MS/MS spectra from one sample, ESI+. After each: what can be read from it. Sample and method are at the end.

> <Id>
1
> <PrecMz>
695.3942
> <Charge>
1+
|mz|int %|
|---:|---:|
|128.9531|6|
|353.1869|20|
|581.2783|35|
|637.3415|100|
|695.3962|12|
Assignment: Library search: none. Candidate ion formulas, none certain: C32H59N2O14+ (58% of fragment height). Retention 9.4 min.

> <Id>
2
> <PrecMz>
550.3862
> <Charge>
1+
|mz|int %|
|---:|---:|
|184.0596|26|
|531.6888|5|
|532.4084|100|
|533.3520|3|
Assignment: Tentative composition C28H57NO7P+. This scan alone may not settle the call. Some main peaks are unassigned, so the spectrum may be mixed. Retention 9.5 min.

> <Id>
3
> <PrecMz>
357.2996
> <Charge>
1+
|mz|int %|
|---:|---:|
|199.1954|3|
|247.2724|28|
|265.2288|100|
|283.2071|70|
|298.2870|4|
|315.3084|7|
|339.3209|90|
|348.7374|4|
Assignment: Composition C21H41O4+; not identified further. This scan alone may not settle the call. Some main peaks are unassigned, so the spectrum may be mixed. Retention 10.1 min.

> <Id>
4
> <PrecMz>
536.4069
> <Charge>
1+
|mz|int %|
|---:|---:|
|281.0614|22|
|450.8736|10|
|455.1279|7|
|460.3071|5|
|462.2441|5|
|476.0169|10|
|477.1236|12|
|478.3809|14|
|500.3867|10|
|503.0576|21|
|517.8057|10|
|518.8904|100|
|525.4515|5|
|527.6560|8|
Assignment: Composition C28H59NO6P+; not identified further. This scan alone may not settle the call. Some main peaks are unassigned, so the spectrum may be mixed. Retention 10.3 min.

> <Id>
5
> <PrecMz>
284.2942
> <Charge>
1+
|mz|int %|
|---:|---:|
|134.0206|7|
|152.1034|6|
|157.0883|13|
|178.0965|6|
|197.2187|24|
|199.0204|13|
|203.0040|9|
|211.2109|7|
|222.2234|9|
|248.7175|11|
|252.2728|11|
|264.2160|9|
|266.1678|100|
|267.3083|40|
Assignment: Tentative composition C18H38NO+. Some main peaks are unassigned, so the spectrum may be mixed. Retention 10.5 min.

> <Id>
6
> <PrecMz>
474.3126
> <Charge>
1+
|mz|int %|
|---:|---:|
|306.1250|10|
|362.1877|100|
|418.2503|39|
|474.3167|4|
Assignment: Tentative composition C28H45NO3P+. Retention 10.7 min.
Chance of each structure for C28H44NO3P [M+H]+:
CC(C)(C)c1ccc(OP(N)(=O)Oc2ccc(C(C)(C)C)cc2C(C)(C)C)c(C(C)(C)C)c1 (in silico), p=18%
none of these, p=82%

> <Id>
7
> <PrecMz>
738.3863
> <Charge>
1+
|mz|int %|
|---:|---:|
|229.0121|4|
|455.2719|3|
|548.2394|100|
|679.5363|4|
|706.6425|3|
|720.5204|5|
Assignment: [M+K]+ of C42H57N3O6; best candidate, uncertain: Antioxidant TH-1790, Cc1cc(C(C)(C)C)c(O)c(C)c1Cn1c(=O)n(Cc2c(C)cc(C(C)(C)C)c(O)c2C)c(=O)n(Cc2c(C)cc(C(C)(C)C)c(O)c2C)c1=O. This ion alone may not settle the call. Retention 10.7 min.

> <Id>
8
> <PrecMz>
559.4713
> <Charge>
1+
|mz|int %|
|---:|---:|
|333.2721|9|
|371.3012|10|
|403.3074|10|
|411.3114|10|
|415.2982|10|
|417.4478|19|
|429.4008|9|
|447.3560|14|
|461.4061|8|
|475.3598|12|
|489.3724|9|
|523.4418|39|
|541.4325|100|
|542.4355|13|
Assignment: Tentative composition C36H63O4+. This scan alone may not settle the call. Some main peaks are unassigned, so the spectrum may be mixed. Retention 11.8 min.

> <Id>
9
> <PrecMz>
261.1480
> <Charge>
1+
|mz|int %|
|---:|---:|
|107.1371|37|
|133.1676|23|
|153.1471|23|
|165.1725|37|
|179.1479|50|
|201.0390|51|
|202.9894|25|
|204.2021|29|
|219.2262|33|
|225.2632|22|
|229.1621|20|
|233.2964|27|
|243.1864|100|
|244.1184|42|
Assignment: Composition C16H21O3+; not identified further. This scan alone may not settle the call. Some main peaks are unassigned, so the spectrum may be mixed. Retention 11.9 min.

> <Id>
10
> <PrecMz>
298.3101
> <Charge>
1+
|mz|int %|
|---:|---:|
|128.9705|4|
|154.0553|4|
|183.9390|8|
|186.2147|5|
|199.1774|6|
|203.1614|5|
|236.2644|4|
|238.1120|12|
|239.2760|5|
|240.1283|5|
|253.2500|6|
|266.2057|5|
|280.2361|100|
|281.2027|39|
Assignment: Tentative composition C19H40NO+. Some main peaks are unassigned, so the spectrum may be mixed. Retention 12.0 min.

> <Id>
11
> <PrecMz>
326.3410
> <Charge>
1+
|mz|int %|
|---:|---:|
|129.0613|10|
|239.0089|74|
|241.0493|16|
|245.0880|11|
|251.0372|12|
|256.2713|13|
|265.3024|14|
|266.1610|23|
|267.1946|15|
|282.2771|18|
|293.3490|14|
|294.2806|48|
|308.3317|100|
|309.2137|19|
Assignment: Tentative composition C21H44NO+. Retention 12.4 min.

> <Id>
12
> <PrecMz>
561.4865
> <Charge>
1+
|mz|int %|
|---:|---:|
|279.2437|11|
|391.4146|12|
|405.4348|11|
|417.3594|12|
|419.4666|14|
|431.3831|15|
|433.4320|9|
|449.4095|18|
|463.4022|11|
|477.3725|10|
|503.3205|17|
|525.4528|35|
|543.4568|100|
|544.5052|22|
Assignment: Composition C36H65O4+; not identified further. This scan alone may not settle the call. Some main peaks are unassigned, so the spectrum may be mixed. Retention 13.4 min.

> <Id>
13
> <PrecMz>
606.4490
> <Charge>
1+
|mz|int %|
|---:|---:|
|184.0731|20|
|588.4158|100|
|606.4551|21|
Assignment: Likely formula C32H64NO7P ([M+H]+, ion C32H65NO7P+). Class: Glycerophospholipids. Retention 13.5 min.

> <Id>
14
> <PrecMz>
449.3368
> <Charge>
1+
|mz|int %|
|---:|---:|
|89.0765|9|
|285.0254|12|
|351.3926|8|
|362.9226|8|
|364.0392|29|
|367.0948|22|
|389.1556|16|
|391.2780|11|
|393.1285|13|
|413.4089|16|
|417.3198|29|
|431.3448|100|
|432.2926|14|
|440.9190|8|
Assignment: Tentative composition C26H45N2O4+. This scan alone may not settle the call. Some main peaks are unassigned, so the spectrum may be mixed. Retention 13.6 min.

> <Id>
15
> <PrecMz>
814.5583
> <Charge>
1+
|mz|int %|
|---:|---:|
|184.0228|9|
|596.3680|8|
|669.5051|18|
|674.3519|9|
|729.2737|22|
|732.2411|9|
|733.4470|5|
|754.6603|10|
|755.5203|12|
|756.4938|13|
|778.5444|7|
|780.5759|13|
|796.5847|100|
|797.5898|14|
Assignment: Tentative composition C44H81NO10P+. This scan alone may not settle the call. Some main peaks are unassigned, so the spectrum may be mixed. Retention 13.6 min.

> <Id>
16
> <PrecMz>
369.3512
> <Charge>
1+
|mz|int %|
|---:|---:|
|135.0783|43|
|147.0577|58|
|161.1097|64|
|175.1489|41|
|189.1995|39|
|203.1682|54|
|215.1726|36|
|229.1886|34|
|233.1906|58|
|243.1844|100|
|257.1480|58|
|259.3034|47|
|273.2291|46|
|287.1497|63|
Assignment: Composition C27H45+; not identified further. This scan alone may not settle the call. Some main peaks are unassigned, so the spectrum may be mixed. Retention 13.8 min.

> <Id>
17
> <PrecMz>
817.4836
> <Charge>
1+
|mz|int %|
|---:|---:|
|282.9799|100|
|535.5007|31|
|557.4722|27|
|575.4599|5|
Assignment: Tentative composition C40H75NaO13P+. This scan alone may not settle the call. Retention 13.8 min.

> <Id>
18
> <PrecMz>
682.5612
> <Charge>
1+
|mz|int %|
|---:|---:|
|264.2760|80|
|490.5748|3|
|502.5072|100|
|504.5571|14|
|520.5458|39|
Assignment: Composition C40H76NO7+; not identified further. This scan alone may not settle the call. Retention 14.3 min.

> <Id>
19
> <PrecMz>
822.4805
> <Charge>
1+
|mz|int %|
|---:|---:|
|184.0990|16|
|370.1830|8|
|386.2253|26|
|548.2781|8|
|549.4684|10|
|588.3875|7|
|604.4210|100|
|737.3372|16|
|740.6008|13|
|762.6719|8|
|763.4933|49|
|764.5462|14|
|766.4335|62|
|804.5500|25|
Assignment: Tentative composition C48H69KN3O6+. This ion alone may not settle the call. Retention 14.6 min.

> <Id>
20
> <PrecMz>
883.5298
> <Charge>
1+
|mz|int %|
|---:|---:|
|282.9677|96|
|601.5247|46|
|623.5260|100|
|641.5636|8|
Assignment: Tentative composition C47H80O13P+. This scan alone may not settle the call. Retention 15.5 min.

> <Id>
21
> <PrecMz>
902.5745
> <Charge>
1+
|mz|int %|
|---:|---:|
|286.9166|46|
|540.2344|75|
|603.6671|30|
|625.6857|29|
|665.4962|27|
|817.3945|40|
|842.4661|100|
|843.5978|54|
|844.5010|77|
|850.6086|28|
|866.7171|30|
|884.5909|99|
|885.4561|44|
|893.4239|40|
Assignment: Tentative composition C47H85NO13P+. This ion alone may not settle the call. Some main peaks are unassigned, so the spectrum may be mixed. Retention 15.7 min.

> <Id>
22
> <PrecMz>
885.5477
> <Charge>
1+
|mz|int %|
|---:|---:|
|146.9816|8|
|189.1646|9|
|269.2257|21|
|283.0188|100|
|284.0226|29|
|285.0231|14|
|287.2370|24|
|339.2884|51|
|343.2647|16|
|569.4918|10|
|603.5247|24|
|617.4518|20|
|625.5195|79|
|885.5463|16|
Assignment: Tentative composition C47H82O13P+. Retention 15.7 min.

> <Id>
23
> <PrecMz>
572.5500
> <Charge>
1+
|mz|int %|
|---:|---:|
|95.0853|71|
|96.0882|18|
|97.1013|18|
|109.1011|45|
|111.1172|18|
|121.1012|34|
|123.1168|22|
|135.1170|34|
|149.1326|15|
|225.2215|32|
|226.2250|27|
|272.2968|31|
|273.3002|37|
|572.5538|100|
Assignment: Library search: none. No formula scored well. Small ions: 135.1170 C10H15+, 123.1168 C9H15+, 121.1012 C9H13+, 109.1011 C8H13+, 95.0853 C7H11+. Retention 16.2 min.

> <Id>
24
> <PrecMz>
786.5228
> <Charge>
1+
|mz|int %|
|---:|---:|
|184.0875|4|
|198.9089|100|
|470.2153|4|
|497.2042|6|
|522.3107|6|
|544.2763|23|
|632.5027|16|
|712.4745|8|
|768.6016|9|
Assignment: Tentative composition C40H78NNaO10P+. This ion alone may not settle the call. Retention 16.3 min.

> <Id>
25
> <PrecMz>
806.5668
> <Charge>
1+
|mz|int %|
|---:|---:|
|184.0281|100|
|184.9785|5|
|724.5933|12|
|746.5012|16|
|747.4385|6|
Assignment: Tentative composition C46H81NO8P+. This ion alone may not settle the call. Retention 17.0 min.

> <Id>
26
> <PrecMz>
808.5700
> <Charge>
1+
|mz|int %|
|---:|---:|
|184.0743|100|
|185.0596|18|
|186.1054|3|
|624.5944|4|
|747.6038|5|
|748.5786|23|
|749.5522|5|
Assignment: Tentative composition C42H83NO11P+. Retention 17.7 min.

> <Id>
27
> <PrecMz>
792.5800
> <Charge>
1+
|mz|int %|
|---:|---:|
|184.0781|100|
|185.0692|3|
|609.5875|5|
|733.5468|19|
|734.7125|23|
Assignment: Tentative composition C46H81NO7P+. What was isolated is the M+2 isotope of that ion. Retention 18.7 min.

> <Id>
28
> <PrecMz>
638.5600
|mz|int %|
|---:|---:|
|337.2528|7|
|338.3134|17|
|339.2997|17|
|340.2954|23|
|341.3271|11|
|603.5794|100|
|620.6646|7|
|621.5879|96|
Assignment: Likely inorganic or metal-containing ion. Retention 22.5 min.

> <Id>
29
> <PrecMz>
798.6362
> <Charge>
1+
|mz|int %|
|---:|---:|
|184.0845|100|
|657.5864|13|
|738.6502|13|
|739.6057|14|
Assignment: Tentative composition C46H89NO7P+. This scan alone may not settle the call. Retention 22.5 min.

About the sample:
Acquired on: LTQ Velos ETD
This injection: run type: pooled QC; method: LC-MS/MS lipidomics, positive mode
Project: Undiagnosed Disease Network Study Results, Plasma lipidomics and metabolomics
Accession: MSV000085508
